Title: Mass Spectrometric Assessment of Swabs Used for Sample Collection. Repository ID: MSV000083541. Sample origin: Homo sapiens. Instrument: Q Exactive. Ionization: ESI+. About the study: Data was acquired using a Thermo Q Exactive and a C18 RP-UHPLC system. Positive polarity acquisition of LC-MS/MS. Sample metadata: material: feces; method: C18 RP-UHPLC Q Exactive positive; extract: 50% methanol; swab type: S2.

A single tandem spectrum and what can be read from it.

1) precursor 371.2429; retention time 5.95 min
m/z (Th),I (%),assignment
353.1776,100.0,
57.0704,76.7,C4H9+
89.0598,63.4,C4H9O2+
351.1624,57.7,
97.1012,52.7,C7H13+
335.1663,49.1,
125.0962,49.0,C8H13O+
189.1126,40.1,C9H17O4+
245.0474,39.2,
369.1721,34.7,
127.1121,34.3,C8H15O+
371.2402,22.9,precursor
133.0859,22.8,C6H13O3+
67.0547,21.8,C5H7+
229.0521,21.2,
107.0855,20.4,C8H11+
95.0858,16.5,C7H11+
81.0699,15.6,C6H9+
55.0547,10.5,C4H7+
323.1684,10.0,
83.0857,9.9,C6H11+
333.1512,9.8,
Ion formula probably C20H35O6+. Confidence 0.50.
Chance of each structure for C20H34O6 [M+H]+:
- dioctanoyl butanedioate, CCCCCCCC(=O)OC(=O)CCC(=O)OC(=O)CCCCCCC, p=0.26
- none of these, p=0.74
